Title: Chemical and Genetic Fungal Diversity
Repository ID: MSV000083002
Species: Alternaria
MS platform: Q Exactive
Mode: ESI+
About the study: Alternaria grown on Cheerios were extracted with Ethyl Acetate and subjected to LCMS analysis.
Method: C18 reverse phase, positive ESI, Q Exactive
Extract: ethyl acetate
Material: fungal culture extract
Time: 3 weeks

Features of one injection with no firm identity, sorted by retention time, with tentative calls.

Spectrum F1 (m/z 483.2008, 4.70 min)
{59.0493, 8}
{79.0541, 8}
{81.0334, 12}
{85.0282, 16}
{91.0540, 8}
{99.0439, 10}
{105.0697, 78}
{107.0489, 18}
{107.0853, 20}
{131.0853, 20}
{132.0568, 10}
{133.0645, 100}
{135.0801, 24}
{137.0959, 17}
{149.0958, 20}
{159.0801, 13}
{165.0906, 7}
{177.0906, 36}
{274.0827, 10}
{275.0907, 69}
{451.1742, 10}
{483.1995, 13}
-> C27H31O8+; most likely C27H30O8 as [M+H]+. No structure assigned. Estimated probability 0.81.
Annotated peaks: 59.0493: C3H7O+ | 79.0541: C6H7+ | 81.0334: C5H5O+ | 85.0282: C4H5O2+ | 91.0540: C7H7+ | 99.0439: C5H7O2+ | 105.0697: C8H9+ | 107.0489: C7H7O+ | 107.0853: C8H11+ | 131.0853: C10H11+ | 132.0568: C9H8O+• | 133.0645: C9H9O+ | 135.0801: C9H11O+ | 137.0959: C9H13O+ | 149.0958: C10H13O+ | 159.0801: C11H11O+ | 165.0906: C10H13O2+ | 177.0906: C11H13O2+ | 274.0827: C15H14O5+• | 275.0907: C15H15O5+ | 451.1742: C26H27O7+ loss of CH4O | 483.1995: C27H31O8+ (precursor)

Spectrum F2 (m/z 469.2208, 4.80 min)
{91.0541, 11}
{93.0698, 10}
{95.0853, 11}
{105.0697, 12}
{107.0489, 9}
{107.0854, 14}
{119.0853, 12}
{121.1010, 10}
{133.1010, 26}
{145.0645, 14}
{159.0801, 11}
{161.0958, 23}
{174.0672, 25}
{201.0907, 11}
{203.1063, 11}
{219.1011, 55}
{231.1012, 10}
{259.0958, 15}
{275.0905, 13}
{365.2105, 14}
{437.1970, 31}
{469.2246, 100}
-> By mass alone: 133.1010 C10H13+, 119.0853 C9H11+, 107.0854 C8H11+, 107.0489 C7H7O+, 105.0697 C8H9+, 95.0853 C7H11+, 93.0698 C7H9+, 91.0541 C7H7+. Commonly read as 91.0541 (benzyl or tropylium), though other structures fit.

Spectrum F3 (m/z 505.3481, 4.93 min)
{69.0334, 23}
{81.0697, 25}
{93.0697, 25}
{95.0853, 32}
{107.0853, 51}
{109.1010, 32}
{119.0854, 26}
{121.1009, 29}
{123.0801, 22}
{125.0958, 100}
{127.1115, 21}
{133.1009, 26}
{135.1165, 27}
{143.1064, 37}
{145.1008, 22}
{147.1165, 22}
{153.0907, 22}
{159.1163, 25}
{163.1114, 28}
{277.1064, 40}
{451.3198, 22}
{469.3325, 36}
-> By mass alone: 163.1114 C11H15O+, 159.1163 C12H15+, 147.1165 C11H15+, 145.1008 C11H13+, 143.1064 C8H15O2+, 135.1165 C10H15+, 133.1009 C10H13+, 127.1115 C8H15O+, 125.0958 C8H13O+, 123.0801 C8H11O+, 119.0854 C9H11+, 109.1010 C8H13+, 107.0853 C8H11+, 95.0853 C7H11+, 93.0697 C7H9+, 81.0697 C6H9+, 69.0334 C4H5O+.

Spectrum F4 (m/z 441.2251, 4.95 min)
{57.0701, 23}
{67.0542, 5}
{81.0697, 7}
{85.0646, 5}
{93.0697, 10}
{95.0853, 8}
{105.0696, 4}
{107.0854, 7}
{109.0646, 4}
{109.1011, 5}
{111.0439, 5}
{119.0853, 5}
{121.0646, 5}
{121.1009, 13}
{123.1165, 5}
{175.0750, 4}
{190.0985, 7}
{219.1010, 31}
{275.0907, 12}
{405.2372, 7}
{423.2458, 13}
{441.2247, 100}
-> Ion formula probably C26H33O6+. Estimated probability 0.79.
Annotated peaks: 57.0701: C4H9+ | 67.0542: C5H7+ | 81.0697: C6H9+ | 85.0646: C5H9O+ | 93.0697: C7H9+ | 95.0853: C7H11+ | 105.0696: C8H9+ | 107.0854: C8H11+ | 109.0646: C7H9O+ | 109.1011: C8H13+ | 111.0439: C6H7O2+ | 119.0853: C9H11+ | 121.0646: C8H9O+ | 123.1165: C9H15+ | 175.0750: C11H11O2+ | 190.0985: C12H14O2+• | 219.1010: C13H15O3+ | 275.0907: C15H15O5+ loss of C11H18O | 441.2247: C26H33O6+ (precursor)

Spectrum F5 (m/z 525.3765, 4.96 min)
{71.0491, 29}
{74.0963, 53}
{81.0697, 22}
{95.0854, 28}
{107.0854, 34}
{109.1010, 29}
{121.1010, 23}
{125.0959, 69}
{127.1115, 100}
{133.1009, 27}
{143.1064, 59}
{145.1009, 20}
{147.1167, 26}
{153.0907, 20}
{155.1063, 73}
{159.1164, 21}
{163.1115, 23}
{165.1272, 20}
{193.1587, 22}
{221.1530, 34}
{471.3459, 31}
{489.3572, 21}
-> C30H53O7+; most likely C30H52O7 as [M+H]+. No structure assigned. Estimated probability 0.89.
Annotated peaks: 71.0491: C4H7O+ | 81.0697: C6H9+ | 95.0854: C7H11+ | 107.0854: C8H11+ | 109.1010: C8H13+ | 125.0959: C8H13O+ | 127.1115: C8H15O+ | 133.1009: C10H13+ | 143.1064: C8H15O2+ | 145.1009: C11H13+ | 147.1167: C11H15+ | 153.0907: C9H13O2+ | 155.1063: C9H15O2+ | 159.1164: C12H15+ | 163.1115: C11H15O+ | 165.1272: C11H17O+ | 193.1587: C13H21O+ | 221.1530: C14H21O2+ | 471.3459: C30H47O4+ loss of 3 H2O | 489.3572: C30H49O5+ loss of 2 H2O

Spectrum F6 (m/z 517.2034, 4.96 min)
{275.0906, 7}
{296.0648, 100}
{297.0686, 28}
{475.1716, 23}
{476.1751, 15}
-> Ion formula probably C25H34NaO10+. A better scan would help confirm this. Estimated probability 0.70.
Annotated peaks: 275.0906: C15H15O5+ | 296.0648: C15H13NaO5+•

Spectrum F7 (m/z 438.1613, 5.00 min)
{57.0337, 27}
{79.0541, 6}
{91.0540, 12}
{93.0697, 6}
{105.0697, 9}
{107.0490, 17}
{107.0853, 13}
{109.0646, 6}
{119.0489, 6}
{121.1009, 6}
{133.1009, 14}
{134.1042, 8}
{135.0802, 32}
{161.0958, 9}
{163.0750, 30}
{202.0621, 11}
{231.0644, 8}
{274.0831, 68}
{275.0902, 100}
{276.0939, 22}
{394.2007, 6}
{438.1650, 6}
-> By mass alone: 135.0802 C9H11O+, 133.1009 C10H13+, 109.0646 C7H9O+, 107.0853 C8H11+, 107.0490 C7H7O+, 105.0697 C8H9+, 93.0697 C7H9+, 91.0540 C7H7+, 79.0541 C6H7+, 57.0337 C3H5O+.

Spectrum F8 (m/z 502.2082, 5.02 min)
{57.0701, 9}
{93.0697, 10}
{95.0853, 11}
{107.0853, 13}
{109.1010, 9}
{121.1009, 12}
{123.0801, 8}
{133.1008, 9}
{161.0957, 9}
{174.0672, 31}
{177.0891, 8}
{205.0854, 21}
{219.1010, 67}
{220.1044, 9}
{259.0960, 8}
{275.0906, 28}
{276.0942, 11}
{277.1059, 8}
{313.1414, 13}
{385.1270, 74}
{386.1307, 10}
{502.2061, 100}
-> By mass alone: 133.1008 C10H13+, 123.0801 C8H11O+, 109.1010 C8H13+, 107.0853 C8H11+, 95.0853 C7H11+, 93.0697 C7H9+, 57.0701 C4H9+.

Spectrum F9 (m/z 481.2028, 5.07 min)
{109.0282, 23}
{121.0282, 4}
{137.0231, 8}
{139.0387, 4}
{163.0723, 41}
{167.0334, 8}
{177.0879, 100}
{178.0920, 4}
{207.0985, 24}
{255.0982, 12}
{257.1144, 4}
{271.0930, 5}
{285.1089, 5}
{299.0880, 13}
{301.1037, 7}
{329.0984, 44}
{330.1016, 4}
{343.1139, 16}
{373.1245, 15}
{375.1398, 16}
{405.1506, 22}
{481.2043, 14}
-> Ion formula probably C20H29N6O8+. This spectrum alone may not be enough to confirm it. Estimated probability 0.58.
Annotated peaks: 109.0282: C6H5O2+ | 121.0282: C7H5O2+ | 137.0231: C7H5O3+ | 139.0387: C7H7O3+ | 163.0723: C6H7N6+ | 167.0334: C8H7O4+ | 177.0879: C7H9N6+ | 207.0985: C8H11N6O+ | 255.0982: C12H11N6O+ | 271.0930: C12H11N6O2+ | 285.1089: C13H13N6O2+ loss of C7H16O6 | 301.1037: C13H13N6O3+ loss of C7H16O5 | 329.0984: C13H17N2O8+ loss of C7H12N4 | 343.1139: C14H19N2O8+ loss of C6H10N4 | 375.1398: C16H19N6O5+ loss of C4H10O3 | 405.1506: C17H21N6O6+ loss of C3H8O2 | 481.2043: C20H29N6O8+ (precursor)

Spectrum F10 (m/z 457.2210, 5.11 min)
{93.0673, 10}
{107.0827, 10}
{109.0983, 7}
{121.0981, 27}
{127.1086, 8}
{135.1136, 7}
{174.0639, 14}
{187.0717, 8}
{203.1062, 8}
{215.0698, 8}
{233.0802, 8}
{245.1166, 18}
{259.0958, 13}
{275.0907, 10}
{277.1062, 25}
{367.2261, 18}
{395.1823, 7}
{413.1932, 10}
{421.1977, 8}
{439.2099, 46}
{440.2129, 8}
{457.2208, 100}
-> C26H33O7+; most likely C26H32O7 as [M+H]+. No structure assigned.

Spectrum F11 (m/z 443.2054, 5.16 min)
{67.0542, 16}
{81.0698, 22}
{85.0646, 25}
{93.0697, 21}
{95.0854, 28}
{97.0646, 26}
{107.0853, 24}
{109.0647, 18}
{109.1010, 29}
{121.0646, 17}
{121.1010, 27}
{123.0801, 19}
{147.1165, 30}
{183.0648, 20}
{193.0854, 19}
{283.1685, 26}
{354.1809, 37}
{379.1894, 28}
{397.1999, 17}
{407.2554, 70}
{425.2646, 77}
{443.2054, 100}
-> Ion formula probably C25H31O7+. Estimated probability 0.79.
Annotated peaks: 67.0542: C5H7+ | 81.0698: C6H9+ | 85.0646: C5H9O+ | 93.0697: C7H9+ | 95.0854: C7H11+ | 97.0646: C6H9O+ | 107.0853: C8H11+ | 109.0647: C7H9O+ | 109.1010: C8H13+ | 121.0646: C8H9O+ | 123.0801: C8H11O+ | 147.1165: C11H15+ | 183.0648: C9H11O4+ | 193.0854: C11H13O3+ | 283.1685: C19H23O2+ loss of C6H8O5 | 354.1809: C22H26O4+• | 379.1894: C24H27O4+ loss of CH2O2 + H2O | 397.1999: C24H29O5+ loss of CH2O2 | 443.2054: C25H31O7+ (precursor)

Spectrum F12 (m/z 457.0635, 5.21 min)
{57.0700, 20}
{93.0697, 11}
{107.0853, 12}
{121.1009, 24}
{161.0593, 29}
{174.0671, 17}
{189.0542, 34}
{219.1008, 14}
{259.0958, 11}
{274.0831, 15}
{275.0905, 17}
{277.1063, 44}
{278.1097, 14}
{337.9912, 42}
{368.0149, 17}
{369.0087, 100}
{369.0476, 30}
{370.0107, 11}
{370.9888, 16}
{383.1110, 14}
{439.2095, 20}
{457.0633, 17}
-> By mass alone: 107.0853 C8H11+, 93.0697 C7H9+, 57.0700 C4H9+.

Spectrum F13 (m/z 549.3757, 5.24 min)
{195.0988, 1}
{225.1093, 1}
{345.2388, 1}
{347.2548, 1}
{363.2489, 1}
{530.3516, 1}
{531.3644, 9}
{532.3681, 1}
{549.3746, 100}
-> Ion formula probably C30H54NaO7+. Estimated probability 0.51.
Annotated peaks: 195.0988: C9H16NaO3+ | 225.1093: C10H18NaO4+ | 345.2388: C20H34NaO3+ | 347.2548: C20H36NaO3+ | 363.2489: C20H36NaO4+ loss of C10H18O3 | 531.3644: C30H52NaO6+ loss of H2O | 549.3746: C30H54NaO7+ (precursor)

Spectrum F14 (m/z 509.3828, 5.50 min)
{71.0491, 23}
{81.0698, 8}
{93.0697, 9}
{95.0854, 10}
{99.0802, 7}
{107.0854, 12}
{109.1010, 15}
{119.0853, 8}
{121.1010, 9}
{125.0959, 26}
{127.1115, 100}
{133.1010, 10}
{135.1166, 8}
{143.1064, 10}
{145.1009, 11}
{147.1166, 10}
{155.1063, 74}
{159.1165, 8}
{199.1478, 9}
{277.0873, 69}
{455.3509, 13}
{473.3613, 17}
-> C30H53O6+; most likely C30H52O6 as [M+H]+. No structure assigned. Class: Prenol lipids. Estimated probability 0.84.
Annotated peaks: 71.0491: C4H7O+ | 81.0698: C6H9+ | 93.0697: C7H9+ | 95.0854: C7H11+ | 99.0802: C6H11O+ | 107.0854: C8H11+ | 109.1010: C8H13+ | 119.0853: C9H11+ | 125.0959: C8H13O+ | 127.1115: C8H15O+ | 133.1010: C10H13+ | 135.1166: C10H15+ | 143.1064: C8H15O2+ | 145.1009: C11H13+ | 147.1166: C11H15+ | 155.1063: C9H15O2+ | 159.1165: C12H15+ | 199.1478: C15H19+ | 455.3509: C30H47O3+ loss of 3 H2O | 473.3613: C30H49O4+ loss of 2 H2O

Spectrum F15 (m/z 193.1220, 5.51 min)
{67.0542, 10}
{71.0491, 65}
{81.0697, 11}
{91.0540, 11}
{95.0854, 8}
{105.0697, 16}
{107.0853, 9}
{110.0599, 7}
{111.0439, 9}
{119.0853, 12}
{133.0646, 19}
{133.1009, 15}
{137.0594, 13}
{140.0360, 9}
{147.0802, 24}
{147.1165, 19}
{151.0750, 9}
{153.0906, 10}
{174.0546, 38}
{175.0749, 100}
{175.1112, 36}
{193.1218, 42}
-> Ion formula C12H17O2+; adduct and structure open. Estimated probability 1.00.
Annotated peaks: 67.0542: C5H7+ loss of C7H10O2 | 71.0491: C4H7O+ loss of C8H10O | 81.0697: C6H9+ loss of C6H8O2 | 91.0540: C7H7+ loss of C5H10O2 | 95.0854: C7H11+ loss of C5H6O2 | 105.0697: C8H9+ loss of C4H8O2 | 107.0853: C8H11+ loss of C4H6O2 | 111.0439: C6H7O2+ loss of C6H10 | 119.0853: C9H11+ loss of C3H6O2 | 133.0646: C9H9O+ loss of C3H8O | 133.1009: C10H13+ loss of C2H4O2 | 137.0594: C8H9O2+ loss of C4H8 | 147.0802: C10H11O+ loss of C2H6O | 147.1165: C11H15+ loss of CH2O2 | 151.0750: C9H11O2+ loss of C3H6 | 153.0906: C9H13O2+ loss of C3H4 | 175.1112: C12H15O+ loss of H2O | 193.1218: C12H17O2+ (precursor)

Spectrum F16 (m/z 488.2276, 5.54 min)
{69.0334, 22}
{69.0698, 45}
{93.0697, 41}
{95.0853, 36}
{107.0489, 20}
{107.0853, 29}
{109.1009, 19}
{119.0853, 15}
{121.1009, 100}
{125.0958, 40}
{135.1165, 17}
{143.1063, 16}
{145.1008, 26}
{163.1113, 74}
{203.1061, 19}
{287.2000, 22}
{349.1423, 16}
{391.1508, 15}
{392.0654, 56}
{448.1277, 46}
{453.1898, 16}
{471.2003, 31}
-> Mass differences fit NH3 to 471.2003, H2O + NH3 to 453.1898. By mass alone: 163.1113 C11H15O+, 145.1008 C11H13+, 143.1063 C8H15O2+, 135.1165 C10H15+, 125.0958 C8H13O+, 119.0853 C9H11+, 109.1009 C8H13+, 107.0853 C8H11+, 107.0489 C7H7O+, 95.0853 C7H11+, 93.0697 C7H9+, 69.0698 C5H9+, 69.0334 C4H5O+.

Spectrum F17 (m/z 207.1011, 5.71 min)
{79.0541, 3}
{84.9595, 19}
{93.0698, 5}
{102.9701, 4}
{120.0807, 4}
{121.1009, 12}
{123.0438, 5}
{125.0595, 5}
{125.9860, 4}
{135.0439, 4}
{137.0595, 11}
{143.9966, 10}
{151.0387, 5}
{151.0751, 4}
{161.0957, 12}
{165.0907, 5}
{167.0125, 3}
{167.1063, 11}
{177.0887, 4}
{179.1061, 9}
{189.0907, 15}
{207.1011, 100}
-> Mass differences fit H2O to 189.0907, CO to 179.1061, CH2O2 to 161.0957, C4H8 to 151.0387. By mass alone: 137.0595 C8H9O2+, 125.0595 C7H9O2+, 123.0438 C7H7O2+, 93.0698 C7H9+, 79.0541 C6H7+.

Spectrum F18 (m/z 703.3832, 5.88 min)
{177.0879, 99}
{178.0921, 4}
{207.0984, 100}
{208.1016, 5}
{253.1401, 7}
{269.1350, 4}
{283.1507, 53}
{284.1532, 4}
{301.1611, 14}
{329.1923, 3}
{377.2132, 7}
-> No confident match or formula.

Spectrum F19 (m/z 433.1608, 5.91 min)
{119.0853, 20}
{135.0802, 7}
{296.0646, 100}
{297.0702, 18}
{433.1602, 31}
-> Ion formula probably C24H26NaO6+. This ion alone may not settle the call. Estimated probability 0.66.
Annotated peaks: 119.0853: C9H11+ | 135.0802: C9H11O+ | 296.0646: C15H13NaO5+• | 433.1602: C24H26NaO6+ (precursor)

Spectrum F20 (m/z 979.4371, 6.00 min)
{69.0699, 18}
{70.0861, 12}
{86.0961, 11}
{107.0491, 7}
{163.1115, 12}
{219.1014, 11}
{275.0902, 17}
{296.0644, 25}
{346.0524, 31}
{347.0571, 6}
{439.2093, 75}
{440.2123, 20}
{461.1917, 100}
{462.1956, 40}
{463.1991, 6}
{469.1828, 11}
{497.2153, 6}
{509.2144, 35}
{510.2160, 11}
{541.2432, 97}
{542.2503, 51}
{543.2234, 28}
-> By mass alone: 163.1115 C11H15O+, 107.0491 C7H7O+, 86.0961 C5H12N+, 69.0699 C5H9+.

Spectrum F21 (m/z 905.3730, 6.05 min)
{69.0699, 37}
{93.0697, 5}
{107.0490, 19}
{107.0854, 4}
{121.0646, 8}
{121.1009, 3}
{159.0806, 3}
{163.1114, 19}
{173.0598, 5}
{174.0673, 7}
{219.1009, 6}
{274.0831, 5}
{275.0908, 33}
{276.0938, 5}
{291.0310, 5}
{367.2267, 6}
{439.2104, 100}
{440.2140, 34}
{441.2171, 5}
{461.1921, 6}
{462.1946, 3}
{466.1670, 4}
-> Ion formula probably C52H57O14+. This ion alone may not settle the call. Estimated probability 0.63.
Annotated peaks: 69.0699: C5H9+ | 93.0697: C7H9+ | 107.0490: C7H7O+ | 121.0646: C8H9O+ | 163.1114: C11H15O+ | 173.0598: C11H9O2+ | 219.1009: C13H15O3+ | 275.0908: C15H15O5+ | 367.2267: C24H31O3+ | 439.2104: C26H31O6+

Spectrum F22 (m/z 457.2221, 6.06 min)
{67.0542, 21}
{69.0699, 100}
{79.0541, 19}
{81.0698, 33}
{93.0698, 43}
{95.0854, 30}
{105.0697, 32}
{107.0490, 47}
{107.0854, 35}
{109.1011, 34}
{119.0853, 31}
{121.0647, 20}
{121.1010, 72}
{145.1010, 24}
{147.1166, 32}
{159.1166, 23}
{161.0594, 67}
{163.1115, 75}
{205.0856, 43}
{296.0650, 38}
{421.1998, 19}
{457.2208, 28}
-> Ion formula probably C26H33O7+. This ion alone may not settle the call. Estimated probability 0.58.
Annotated peaks: 67.0542: C5H7+ | 69.0699: C5H9+ | 79.0541: C6H7+ | 81.0698: C6H9+ | 93.0698: C7H9+ | 95.0854: C7H11+ | 105.0697: C8H9+ | 107.0490: C7H7O+ | 107.0854: C8H11+ | 109.1011: C8H13+ | 119.0853: C9H11+ | 121.0647: C8H9O+ | 145.1010: C11H13+ | 147.1166: C11H15+ | 159.1166: C12H15+ | 161.0594: C10H9O2+ | 163.1115: C11H15O+ | 205.0856: C12H13O3+ | 421.1998: C26H29O5+ loss of 2 H2O | 457.2208: C26H33O7+ (precursor)
